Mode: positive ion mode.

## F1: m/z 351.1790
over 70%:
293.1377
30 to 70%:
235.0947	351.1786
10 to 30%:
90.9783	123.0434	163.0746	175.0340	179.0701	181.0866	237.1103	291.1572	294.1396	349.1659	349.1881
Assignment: Likely formula C17H28O6 ([M+Na]+, ion C17H28NaO6+). Estimated probability 0.83. RT = 10.2 min.
Peaks: 90.9783 = C3NaO2+; 235.0947 = C11H16NaO4+ (C6H12O2 lost); 237.1103 = C11H18NaO4+ (C6H10O2 lost); 291.1572 = C15H24NaO4+ (C2H4O2 lost); 351.1786 = C17H28NaO6+ (precursor)

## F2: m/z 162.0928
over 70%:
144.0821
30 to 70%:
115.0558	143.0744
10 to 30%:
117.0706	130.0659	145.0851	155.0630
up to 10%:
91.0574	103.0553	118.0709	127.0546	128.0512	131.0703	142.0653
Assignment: Likely Indole-3-ethanol, OCCc1c[nH]c2ccccc12 (C10H11NO, [M+H]+). Estimated probability 0.77. RT = 3.4 min.
Ranked candidates for C10H11NO [M+H]+: Indole-3-ethanol, OCCc1c[nH]c2ccccc12 0.77; none of these 0.23
Peaks: 103.0553 = C8H7+ (C2H5NO lost); 115.0558 = C9H7+ (CH5NO lost); 117.0706 = C9H9+ (CH3NO lost); 127.0546 = C10H7+ (H2O + NH3 lost); 128.0512 = C9H6N+ (CH6O lost); 130.0659 = C9H8N+ indolylmethyl (quinolinium); 144.0821 = C10H10N+ (H2O lost)

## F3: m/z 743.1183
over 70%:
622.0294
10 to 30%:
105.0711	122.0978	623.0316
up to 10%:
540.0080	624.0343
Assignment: By mass alone: 122.0978 C8H12N+, 105.0711 C8H9+. Formula: undetermined. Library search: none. RT = 0.6 min

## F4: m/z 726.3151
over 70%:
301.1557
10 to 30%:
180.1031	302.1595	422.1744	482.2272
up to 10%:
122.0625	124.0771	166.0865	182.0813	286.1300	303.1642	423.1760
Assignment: Tentative formulas, best first: C38H48NO13+ (97% of fragment height). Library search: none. RT = 3.7 min

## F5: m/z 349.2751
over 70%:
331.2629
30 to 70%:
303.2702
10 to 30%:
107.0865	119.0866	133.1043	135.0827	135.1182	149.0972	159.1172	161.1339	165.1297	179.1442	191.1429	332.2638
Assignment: Likely formula C22H36O3 ([M+H]+, ion C22H37O3+). A better scan would help confirm this. Estimated probability 0.77. RT = 6.2 min.
Peaks: 107.0865 = C8H11+; 119.0866 = C9H11+; 135.0827 = C9H11O+; 135.1182 = C10H15+; 149.0972 = C10H13O+; 159.1172 = C12H15+ (C10H22O3 lost); 161.1339 = C12H17+ (C10H20O3 lost); 165.1297 = C11H17O+ (C11H20O2 lost); 179.1442 = C12H19O+ (C10H18O2 lost); 191.1429 = C13H19O+ (C9H18O2 lost); 303.2702 = C21H35O+ (CH2O2 lost); 331.2629 = C22H35O2+ (H2O lost)

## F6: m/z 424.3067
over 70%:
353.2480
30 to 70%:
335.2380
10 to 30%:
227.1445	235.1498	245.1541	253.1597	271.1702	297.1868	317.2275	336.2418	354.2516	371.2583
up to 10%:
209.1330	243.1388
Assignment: Tentatively 7-Ketodeoxycholic acid, CC(CCC(=O)O)C1CCC2C3C(=O)CC4CC(O)CCC4(C)C3CC(O)C12C (C24H38O5, [M+NH4]+). Estimated probability 0.66. RT = 4.9 min.
Ranked candidates for C24H38O5 [M+NH4]+: 7-Ketodeoxycholic acid, CC(CCC(=O)O)C1CCC2C3C(=O)CC4CC(O)CCC4(C)C3CC(O)C12C 0.66; none of these 0.34
Peaks: 209.1330 = C16H17+; 227.1445 = C16H19O+ (C8H23NO4 lost); 335.2380 = C24H31O+ (H11NO4 lost); 353.2480 = C24H33O2+ (H9NO3 lost); 371.2583 = C24H35O3+ (2 H2O + NH3 lost)

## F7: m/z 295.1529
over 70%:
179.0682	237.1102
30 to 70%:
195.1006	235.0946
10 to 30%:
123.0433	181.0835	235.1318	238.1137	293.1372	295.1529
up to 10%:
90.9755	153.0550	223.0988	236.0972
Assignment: Ion formula probably C14H24NaO5+. Estimated probability 0.80. RT = 10.4 min.
Ranked candidates for C14H24O5 [M+Na]+: 1,2-bis[(4S)-2,2-dimethyl-1,3-dioxolan-4-yl]but-3-en-2-ol, C=CC(O)(CC1COC(C)(C)O1)C1COC(C)(C)O1 0.16; none of these 0.84
Peaks: 179.0682 = C8H12NaO3+ (C6H12O2 lost); 181.0835 = C8H14NaO3+ (C6H10O2 lost); 195.1006 = C9H16NaO3+ (C5H8O2 lost); 235.0946 = C11H16NaO4+ (C3H8O lost); 235.1318 = C12H20NaO3+ (C2H4O2 lost); 237.1102 = C11H18NaO4+ (C3H6O lost); 295.1529 = C14H24NaO5+ (precursor)

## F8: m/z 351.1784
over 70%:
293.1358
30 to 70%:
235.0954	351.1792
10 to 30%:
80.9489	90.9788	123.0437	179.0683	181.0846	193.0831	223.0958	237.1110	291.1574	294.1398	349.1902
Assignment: Likely formula C17H28O6 ([M+Na]+, ion C17H28NaO6+). Estimated probability 0.81. RT = 10.8 min.
Peaks: 90.9788 = C3NaO2+; 179.0683 = C8H12NaO3+ (C9H16O3 lost); 181.0846 = C8H14NaO3+ (C9H14O3 lost); 193.0831 = C9H14NaO3+ (C8H14O3 lost); 235.0954 = C11H16NaO4+ (C6H12O2 lost); 237.1110 = C11H18NaO4+ (C6H10O2 lost); 291.1574 = C15H24NaO4+ (C2H4O2 lost); 293.1358 = C14H22NaO5+ (C3H6O lost); 351.1792 = C17H28NaO6+ (precursor)

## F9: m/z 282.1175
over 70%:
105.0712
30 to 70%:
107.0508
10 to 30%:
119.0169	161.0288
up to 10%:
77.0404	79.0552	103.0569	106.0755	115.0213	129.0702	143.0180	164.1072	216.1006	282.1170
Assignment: Tentative formulas, best first: C14H20NO3S+ (91% of fragment height). Top candidate: [M+H]+ of C14H19NO3S. Under C14H20NO3S+: assigned ions: 164.1072 C10H14NO+, 161.0288 C6H9O3S+, 143.0180 C6H7O2S+, 129.0702 C10H9+, 119.0169 C4H7O2S+, 115.0213 C5H7OS+, 107.0508 C7H7O+, 105.0712 C8H9+, 79.0552 C6H7+, 77.0404 C6H5+. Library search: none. RT = 3.1 min

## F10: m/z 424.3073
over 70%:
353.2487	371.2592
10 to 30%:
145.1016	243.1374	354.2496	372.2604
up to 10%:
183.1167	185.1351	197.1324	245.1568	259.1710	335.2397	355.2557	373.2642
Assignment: Tentatively 3-Dehydrocholic acid, CC(CCC(=O)O)C1CCC2C3C(O)CC4CC(=O)CCC4(C)C3CC(O)C12C or a related isomer (C24H38O5, [M+NH4]+). Estimated probability 0.58. RT = 5.0 min.
Ranked candidates for C24H38O5 [M+NH4]+: 3-alpha-7-beta-12-keto, CC(CCC(=O)O)C1CCC2C3C(O)CC4CC(O)CCC4(C)C3CC(=O)C12C 0.28; 7-Ketodeoxycholic acid, CC(CCC(=O)O)C1CCC2C3C(=O)CC4CC(O)CCC4(C)C3CC(O)C12C 0.10; 3beta,7alpha,12alpha-Trihydroxychol-5-en-24-oic Acid, CC(CCC(=O)O)C1CCC2C3C(O)C=C4CC(O)CCC4(C)C3CC(O)C12C 0.06; 3-Dehydrocholic acid, CC(CCC(=O)O)C1CCC2C3C(O)CC4CC(=O)CCC4(C)C3CC(O)C12C 0.04; none of these 0.52
Peaks: 145.1016 = C11H13+; 183.1167 = C14H15+; 185.1351 = C14H17+; 197.1324 = C15H17+; 335.2397 = C24H31O+ (H11NO4 lost); 353.2487 = C24H33O2+ (H9NO3 lost); 371.2592 = C24H35O3+ (2 H2O + NH3 lost)

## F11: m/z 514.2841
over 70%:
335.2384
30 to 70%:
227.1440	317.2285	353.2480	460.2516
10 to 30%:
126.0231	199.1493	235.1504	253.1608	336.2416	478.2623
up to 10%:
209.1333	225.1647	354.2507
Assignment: Likely 7-oxo-taurodeoxycholate, CC(CCC(=O)NCCS(=O)(=O)O)C1CCC2C3C(=O)CC4CC(O)CCC4(C)C3CC(O)C12C (C26H43NO7S, [M+H]+). Estimated probability 0.70. RT = 4.1 min.
Ranked candidates for C26H43NO7S [M+H]+: 7-oxo-taurodeoxycholate, CC(CCC(=O)NCCS(=O)(=O)O)C1CCC2C3C(=O)CC4CC(O)CCC4(C)C3CC(O)C12C 0.70; none of these 0.30
Peaks: 126.0231 = C2H8NO3S+; 199.1493 = C15H19+; 209.1333 = C16H17+; 225.1647 = C17H21+; 227.1440 = C16H19O+; 235.1504 = C18H19+; 253.1608 = C18H21O+; 335.2384 = C24H31O+ (C2H13NO6S lost); 353.2480 = C24H33O2+ (C2H11NO5S lost); 460.2516 = C26H38NO4S+ (3 H2O lost); 478.2623 = C26H40NO5S+ (2 H2O lost)

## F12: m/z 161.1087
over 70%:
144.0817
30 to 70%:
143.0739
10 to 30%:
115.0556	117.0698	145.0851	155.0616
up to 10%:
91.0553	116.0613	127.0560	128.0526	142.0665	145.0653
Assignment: Likely Tryptamine, NCCc1c[nH]c2ccccc12 (C10H12N2, [M+H]+). Estimated probability 0.83. RT = 1.1 min.
Ranked candidates for C10H12N2 [M+H]+: Tryptamine, NCCc1c[nH]c2ccccc12 0.83; none of these 0.17
Peaks: 115.0556 = C9H7+ (CH6N2 lost); 117.0698 = C9H9+ (CH4N2 lost); 144.0817 = C10H10N+ (NH3 lost)

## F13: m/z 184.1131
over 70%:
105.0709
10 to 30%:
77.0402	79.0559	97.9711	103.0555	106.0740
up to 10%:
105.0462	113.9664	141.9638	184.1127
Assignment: Tentative formulas, best first: C13H14N+ (62% of fragment height). Top candidate: [M+H]+ of C13H13N. Under C13H14N+: assigned ions: 105.0709 C8H9+, 103.0555 C8H7+, 79.0559 C6H7+, 77.0402 C6H5+. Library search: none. RT = 2.3 min

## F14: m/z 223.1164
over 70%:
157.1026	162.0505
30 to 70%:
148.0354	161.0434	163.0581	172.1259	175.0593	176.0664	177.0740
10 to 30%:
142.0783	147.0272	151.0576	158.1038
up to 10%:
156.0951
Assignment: Ion formula probably C13H19OS+. Estimated probability 0.69. RT = 4.8 min.
Peaks: 151.0576 = C9H11S+ (C4H8O lost); 157.1026 = C12H13+ (CH6OS lost); 161.0434 = C10H9S+ (C3H10O lost); 163.0581 = C10H11S+ (C3H8O lost); 175.0593 = C11H11S+ (C2H8O lost); 177.0740 = C11H13S+ (C2H6O lost)

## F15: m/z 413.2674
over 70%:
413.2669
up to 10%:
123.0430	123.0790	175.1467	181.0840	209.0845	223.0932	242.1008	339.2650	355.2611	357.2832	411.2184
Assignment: Composition C24H38NaO4+; not identified further. A better scan would help confirm this. Estimated probability 0.98. RT = 5.6 min.
Peaks: 123.0430 = C5H8NaO2+; 123.0790 = C6H12NaO+; 181.0840 = C8H14NaO3+; 209.0845 = C11H13O4+; 223.0932 = C10H16NaO4+ (C14H22 lost); 339.2650 = C22H36NaO+ (C2H2O3 lost); 355.2611 = C22H36NaO2+ (C2H2O2 lost); 413.2669 = C24H38NaO4+ (precursor)

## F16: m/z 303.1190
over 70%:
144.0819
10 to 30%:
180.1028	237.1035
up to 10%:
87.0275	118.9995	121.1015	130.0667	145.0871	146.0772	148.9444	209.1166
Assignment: Tentative formulas, best first: C12H19N2O7+ (79% of fragment height). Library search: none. RT = 4.2 min

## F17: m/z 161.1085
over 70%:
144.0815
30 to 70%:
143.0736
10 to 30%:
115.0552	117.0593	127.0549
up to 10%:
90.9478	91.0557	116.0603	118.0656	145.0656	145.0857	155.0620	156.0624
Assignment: Likely Tryptamine, NCCc1c[nH]c2ccccc12 (C10H12N2, [M+H]+). Estimated probability 0.81. RT = 1.6 min.
Ranked candidates for C10H12N2 [M+H]+: Tryptamine, NCCc1c[nH]c2ccccc12 0.81; none of these 0.19
Peaks: 91.0557 = C7H7+ (C3H6N2 lost); 115.0552 = C9H7+ (CH6N2 lost); 144.0815 = C10H10N+ (NH3 lost)

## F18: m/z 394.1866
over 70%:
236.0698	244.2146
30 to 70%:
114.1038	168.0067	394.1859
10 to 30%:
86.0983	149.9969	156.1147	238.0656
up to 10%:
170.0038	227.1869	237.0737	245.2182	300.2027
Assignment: By mass alone: 86.0983 C5H12N+. Possible markers: 86.0983 (leucine or isoleucine immonium). Formula: undetermined. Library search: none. RT = 2.4 min

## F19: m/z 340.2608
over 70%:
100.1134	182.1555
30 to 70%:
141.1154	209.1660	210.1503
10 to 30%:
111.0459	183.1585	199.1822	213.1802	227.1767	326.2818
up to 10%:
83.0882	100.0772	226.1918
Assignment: Ion formula probably C18H34N3O3+. Estimated probability 0.61. RT = 3.8 min.
Ranked candidates for C18H33N3O3 [M+H]+: O=C1CCCCCNC(=O)CCCCC(=O)NCCCCCCN1 (in silico) 0.23; none of these 0.77
Peaks: 100.0772 = C5H10NO+; 100.1134 = C6H14N+; 111.0459 = C6H7O2+; 182.1555 = C11H20NO+ (C7H14N2O2 lost); 199.1822 = C11H23N2O+ (C7H11NO2 lost); 209.1660 = C12H21N2O+ (C6H13NO2 lost); 210.1503 = C12H20NO2+ (C6H14N2O lost); 226.1918 = C12H24N3O+ (C6H10O2 lost); 227.1767 = C12H23N2O2+ (C6H11NO lost)

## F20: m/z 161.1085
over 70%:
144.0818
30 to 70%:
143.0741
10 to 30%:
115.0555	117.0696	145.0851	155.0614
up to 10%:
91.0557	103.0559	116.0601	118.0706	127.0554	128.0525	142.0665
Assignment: Likely Tryptamine, NCCc1c[nH]c2ccccc12 (C10H12N2, [M+H]+). Likely class: Indoles and derivatives. Estimated probability 0.83. RT = 1.4 min.
Ranked candidates for C10H12N2 [M+H]+: Tryptamine, NCCc1c[nH]c2ccccc12 0.83; none of these 0.17
Peaks: 91.0557 = C7H7+ (C3H6N2 lost); 115.0555 = C9H7+ (CH6N2 lost); 117.0696 = C9H9+ (CH4N2 lost); 144.0818 = C10H10N+ (NH3 lost)

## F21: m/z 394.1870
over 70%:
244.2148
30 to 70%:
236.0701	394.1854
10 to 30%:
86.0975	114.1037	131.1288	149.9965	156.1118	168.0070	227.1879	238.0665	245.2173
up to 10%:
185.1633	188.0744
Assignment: By mass alone: 131.1288 C5H15N4+, 86.0975 C5H12N+. Formula: undetermined. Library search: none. RT = 2.2 min

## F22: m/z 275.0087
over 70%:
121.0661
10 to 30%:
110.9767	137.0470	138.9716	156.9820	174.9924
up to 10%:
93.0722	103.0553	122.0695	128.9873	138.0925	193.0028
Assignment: Reads as metal adduct ion. A better scan would help confirm this. Estimated probability 0.81. RT = 0.4 min

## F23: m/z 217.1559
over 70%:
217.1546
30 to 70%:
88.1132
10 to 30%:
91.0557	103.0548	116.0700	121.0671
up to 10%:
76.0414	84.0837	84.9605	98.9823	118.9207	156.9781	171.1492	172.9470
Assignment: Ion formula probably C10H21N2O3+. This spectrum alone may not be enough to confirm it. Estimated probability 0.59. RT = 0.4 min.
Peaks: 76.0414 = C2H6NO2+ (C8H15NO lost); 88.1132 = C5H14N+ (C5H7NO3 lost); 91.0557 = C7H7+ (C3H14N2O3 lost); 103.0548 = C8H7+ (C2H14N2O3 lost); 116.0700 = C5H10NO2+ (C5H11NO lost); 121.0671 = C8H9O+ (C2H12N2O2 lost); 171.1492 = C9H19N2O+ (CH2O2 lost); 217.1546 = C10H21N2O3+ (precursor)

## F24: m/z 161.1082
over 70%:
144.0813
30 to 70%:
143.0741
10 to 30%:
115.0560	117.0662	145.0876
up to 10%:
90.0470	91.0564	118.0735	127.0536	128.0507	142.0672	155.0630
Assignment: Likely Tryptamine, NCCc1c[nH]c2ccccc12 (C10H12N2, [M+H]+). Likely class: Indoles and derivatives. Estimated probability 0.83. RT = 1.6 min.
Ranked candidates for C10H12N2 [M+H]+: Tryptamine, NCCc1c[nH]c2ccccc12 0.83; none of these 0.17
Peaks: 91.0564 = C7H7+ (C3H6N2 lost); 115.0560 = C9H7+ (CH6N2 lost); 144.0813 = C10H10N+ (NH3 lost)

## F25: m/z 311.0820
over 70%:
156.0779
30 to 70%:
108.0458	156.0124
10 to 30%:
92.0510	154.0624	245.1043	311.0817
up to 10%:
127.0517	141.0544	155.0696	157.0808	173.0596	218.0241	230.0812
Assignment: Likely Sulfadimethoxine, COc1cc(NS(=O)(=O)c2ccc(N)cc2)nc(OC)n1 (C12H14N4O4S, [M+H]+). Estimated probability 0.79. RT = 3.9 min.
Ranked candidates for C12H14N4O4S [M+H]+: Sulfadimethoxine, COc1cc(NS(=O)(=O)c2ccc(N)cc2)nc(OC)n1 0.79; sulphamoprine, COc1cc(OC)nc(NS(=O)(=O)c2ccc(N)cc2)n1 0.09; Sulfadoxine, COc1ncnc(NS(=O)(=O)c2ccc(N)cc2)c1OC 0.05; none of these 0.07
Peaks: 92.0510 = C6H6N+ from *c1ccc(N)cc1; 108.0458 = C6H6NO+; 127.0517 = C5H7N2O2+ (C7H8N2O2S lost); 154.0624 = C6H8N3O2+ from *Nc1cc(OC)nc(OC)n1; 156.0124 = C6H6NO2S+ from *S(=O)(=O)c1ccc(N)cc1; 156.0779 = C6H10N3O2+ from *Nc1cc(OC)nc(OC)n1; 218.0241 = C6H8N3O4S+ from *S(=O)(=O)Nc1cc(OC)nc(OC)n1; 245.1043 = C12H13N4O2+ (H2O2S lost); 311.0817 = C12H15N4O4S+ (precursor)

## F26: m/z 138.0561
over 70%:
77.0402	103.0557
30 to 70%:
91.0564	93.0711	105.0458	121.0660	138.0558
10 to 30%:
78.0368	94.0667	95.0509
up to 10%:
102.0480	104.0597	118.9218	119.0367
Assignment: Composition C7H8NO2+; not identified further. A better scan would help confirm this. Much of the strong signal is not assigned to this ion. RT = 0.3 min

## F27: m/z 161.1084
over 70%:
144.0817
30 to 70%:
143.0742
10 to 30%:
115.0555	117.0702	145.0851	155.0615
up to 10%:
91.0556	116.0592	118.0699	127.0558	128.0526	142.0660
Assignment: Likely Tryptamine, NCCc1c[nH]c2ccccc12 (C10H12N2, [M+H]+). Likely class: Indoles and derivatives. Estimated probability 0.83. RT = 1.1 min.
Ranked candidates for C10H12N2 [M+H]+: Tryptamine, NCCc1c[nH]c2ccccc12 0.83; none of these 0.17
Peaks: 91.0556 = C7H7+ (C3H6N2 lost); 115.0555 = C9H7+ (CH6N2 lost); 117.0702 = C9H9+ (CH4N2 lost); 144.0817 = C10H10N+ (NH3 lost)

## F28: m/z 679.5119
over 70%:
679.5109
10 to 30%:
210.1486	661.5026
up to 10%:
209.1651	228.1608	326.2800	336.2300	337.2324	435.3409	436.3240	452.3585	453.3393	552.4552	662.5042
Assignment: Tentatively O=C1CCCCC(=O)NCCCCCCNC(=O)CCCCC(=O)NCCCCCCNC(=O)CCCCC(=O)NCCCCCCN1 (C36H66N6O6, [M+H]+). Estimated probability 0.58. RT = 3.8 min.
Ranked candidates for C36H66N6O6 [M+H]+: O=C1CCCCC(=O)NCCCCCCNC(=O)CCCCC(=O)NCCCCCCNC(=O)CCCCC(=O)NCCCCCCN1 0.58; none of these 0.42
Peaks: 209.1651 = C12H21N2O+; 228.1608 = C12H22NO3+; 326.2800 = C18H36N3O2+; 436.3240 = C24H42N3O4+; 452.3585 = C24H46N5O3+; 661.5026 = C36H65N6O5+ (H2O lost); 679.5109 = C36H67N6O6+ (precursor)

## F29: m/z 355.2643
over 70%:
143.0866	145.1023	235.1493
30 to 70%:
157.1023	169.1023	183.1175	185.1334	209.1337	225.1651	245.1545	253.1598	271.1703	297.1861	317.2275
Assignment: Composition C24H35O2+; not identified further. Estimated probability 0.92. RT = 4.9 min.
Ranked candidates for C24H38O4 [M+H-2H2O]+: Apocholic acid, CC(CCC(=O)O)C1CCC2=C3CCC4CC(O)CCC4(C)C3CC(O)C21C 0.10; 3a,7k-chenodeoxy-cholic-acid, CC(CCC(=O)O)C1CCC2C3C(=O)CC4CC(O)CCC4(C)C3CCC12C 0.06; none of these 0.84
Peaks: 143.0866 = C11H11+; 145.1023 = C11H13+; 157.1023 = C12H13+ (C12H22O2 lost); 169.1023 = C13H13+ (C11H22O2 lost); 183.1175 = C14H15+ (C10H20O2 lost); 185.1334 = C14H17+ (C10H18O2 lost); 209.1337 = C16H17+ (C8H18O2 lost); 225.1651 = C17H21+ (C7H14O2 lost); 245.1545 = C16H21O2+ (C8H14 lost); 253.1598 = C18H21O+ (C6H14O lost); 271.1703 = C18H23O2+ (C6H12 lost); 297.1861 = C20H25O2+ (C4H10 lost)

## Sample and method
Source given for the study: fish gut microbiome
Instrument: maXis
Sample: method: maXis LC-MS/MS; material: gut microbiome culture with seaweed
Data set: Seaweed Digestion Cultures
MassIVE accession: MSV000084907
